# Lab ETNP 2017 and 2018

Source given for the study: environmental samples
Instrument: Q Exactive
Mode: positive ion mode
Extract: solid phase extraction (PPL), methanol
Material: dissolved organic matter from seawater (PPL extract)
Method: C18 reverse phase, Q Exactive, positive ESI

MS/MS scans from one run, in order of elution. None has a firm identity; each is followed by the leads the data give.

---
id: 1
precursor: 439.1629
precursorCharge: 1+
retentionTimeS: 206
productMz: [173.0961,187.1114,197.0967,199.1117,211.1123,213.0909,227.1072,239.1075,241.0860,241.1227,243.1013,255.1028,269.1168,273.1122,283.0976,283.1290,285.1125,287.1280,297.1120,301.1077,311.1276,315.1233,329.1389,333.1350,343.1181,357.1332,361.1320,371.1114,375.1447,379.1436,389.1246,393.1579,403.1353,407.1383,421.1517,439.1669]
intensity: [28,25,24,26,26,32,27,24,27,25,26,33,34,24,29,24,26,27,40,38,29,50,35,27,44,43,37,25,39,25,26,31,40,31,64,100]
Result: Reads as calcium adduct ion (CaC18H32O8Na+).

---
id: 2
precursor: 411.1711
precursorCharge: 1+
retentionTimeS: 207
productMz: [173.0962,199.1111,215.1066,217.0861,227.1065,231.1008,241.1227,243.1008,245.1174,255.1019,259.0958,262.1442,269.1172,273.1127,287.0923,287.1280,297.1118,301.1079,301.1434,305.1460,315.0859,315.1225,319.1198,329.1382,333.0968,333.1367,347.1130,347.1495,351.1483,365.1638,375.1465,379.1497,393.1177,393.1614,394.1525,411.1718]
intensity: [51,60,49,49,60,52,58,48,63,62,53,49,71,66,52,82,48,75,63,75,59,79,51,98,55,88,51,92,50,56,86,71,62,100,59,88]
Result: Reads as calcium adduct ion (CaC16H34NO6Cl+).

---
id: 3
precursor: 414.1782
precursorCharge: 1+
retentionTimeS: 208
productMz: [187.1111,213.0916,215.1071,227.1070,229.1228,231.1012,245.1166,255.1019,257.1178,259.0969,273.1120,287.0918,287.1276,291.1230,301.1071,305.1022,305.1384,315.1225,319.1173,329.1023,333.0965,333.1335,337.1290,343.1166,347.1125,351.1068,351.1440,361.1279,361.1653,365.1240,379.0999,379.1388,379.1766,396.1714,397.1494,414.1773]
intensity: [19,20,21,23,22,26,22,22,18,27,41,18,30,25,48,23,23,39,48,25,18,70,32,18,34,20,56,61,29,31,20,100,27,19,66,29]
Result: Likely metal adduct ion. This scan alone may not settle the call.

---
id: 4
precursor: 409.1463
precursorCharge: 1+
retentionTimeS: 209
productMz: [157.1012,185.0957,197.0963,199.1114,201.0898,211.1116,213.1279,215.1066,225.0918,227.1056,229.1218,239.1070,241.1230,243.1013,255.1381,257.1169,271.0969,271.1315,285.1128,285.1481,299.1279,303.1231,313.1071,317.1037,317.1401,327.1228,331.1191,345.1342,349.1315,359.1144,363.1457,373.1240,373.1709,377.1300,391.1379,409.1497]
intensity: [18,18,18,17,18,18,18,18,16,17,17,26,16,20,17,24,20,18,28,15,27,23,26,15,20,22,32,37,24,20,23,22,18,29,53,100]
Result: Neutral losses: HCl to 373.1709. Small ions: 157.1012 C12H13+. No formula scored well. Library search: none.

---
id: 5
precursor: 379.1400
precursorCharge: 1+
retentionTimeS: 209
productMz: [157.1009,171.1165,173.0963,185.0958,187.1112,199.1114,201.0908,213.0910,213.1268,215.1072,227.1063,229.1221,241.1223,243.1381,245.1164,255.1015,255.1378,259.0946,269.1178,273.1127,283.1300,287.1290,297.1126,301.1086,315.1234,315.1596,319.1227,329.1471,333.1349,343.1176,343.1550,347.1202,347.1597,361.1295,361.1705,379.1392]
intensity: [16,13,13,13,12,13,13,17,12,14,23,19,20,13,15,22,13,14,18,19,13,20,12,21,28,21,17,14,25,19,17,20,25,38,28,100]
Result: Neutral losses: H2O to 361.1295, CH2O2 to 333.1349, CH2O2 + H2O to 315.1234. Assigned ions: 361.1295 C20H17N4O3+, 333.1349 C19H17N4O2+, 315.1234 C19H15N4O+, 227.1063 C15H15O2+. Ion formula probably C20H19N4O4+.

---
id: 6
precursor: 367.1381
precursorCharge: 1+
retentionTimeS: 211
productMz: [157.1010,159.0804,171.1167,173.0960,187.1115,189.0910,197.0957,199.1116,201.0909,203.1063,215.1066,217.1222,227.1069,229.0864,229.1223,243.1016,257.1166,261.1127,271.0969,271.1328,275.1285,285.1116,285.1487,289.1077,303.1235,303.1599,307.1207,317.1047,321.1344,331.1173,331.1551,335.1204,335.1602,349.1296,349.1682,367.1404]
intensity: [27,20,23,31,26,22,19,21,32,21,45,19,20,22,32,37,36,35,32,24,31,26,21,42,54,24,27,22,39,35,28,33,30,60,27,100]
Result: Neutral losses: 2 H2O to 331.1173. Fragment formulas: 303.1235 C17H19O5+, 289.1077 C16H17O5+, 215.1066 C14H15O2+. C18H23O8+; most likely C18H22O8 as [M+H]+. No structure assigned.

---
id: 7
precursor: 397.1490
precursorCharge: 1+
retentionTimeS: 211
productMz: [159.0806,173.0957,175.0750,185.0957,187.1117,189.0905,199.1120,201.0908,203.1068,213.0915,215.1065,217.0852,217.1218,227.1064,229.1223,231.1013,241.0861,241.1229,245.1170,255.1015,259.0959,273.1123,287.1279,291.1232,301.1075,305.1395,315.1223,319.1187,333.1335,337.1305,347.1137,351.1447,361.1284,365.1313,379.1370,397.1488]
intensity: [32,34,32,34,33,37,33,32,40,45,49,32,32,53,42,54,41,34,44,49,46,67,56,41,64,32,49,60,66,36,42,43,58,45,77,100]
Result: Neutral losses: 2 H2O to 361.1284, CH2O2 to 351.1447, CH2O2 + H2O to 333.1335, C6H12O6 to 217.0852. Peaks explained: 361.1284 C19H21O7+, 333.1335 C18H21O6+, 301.1075 C17H17O5+, 287.1279 C17H19O4+, 273.1123 C16H17O4+, 231.1013 C14H15O3+. C19H25O9+; most likely C19H24O9 as [M+H]+. No structure assigned.

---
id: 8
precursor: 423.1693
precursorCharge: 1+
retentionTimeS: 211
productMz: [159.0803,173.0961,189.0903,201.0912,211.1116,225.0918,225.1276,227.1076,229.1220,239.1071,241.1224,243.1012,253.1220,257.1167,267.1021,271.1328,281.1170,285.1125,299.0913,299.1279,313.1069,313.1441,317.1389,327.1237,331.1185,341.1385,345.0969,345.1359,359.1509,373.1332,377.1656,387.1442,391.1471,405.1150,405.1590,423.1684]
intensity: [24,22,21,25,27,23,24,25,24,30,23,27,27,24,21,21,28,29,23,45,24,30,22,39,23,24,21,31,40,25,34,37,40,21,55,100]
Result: Reads as calcium adduct ion (CaC17H34NO6Cl+).
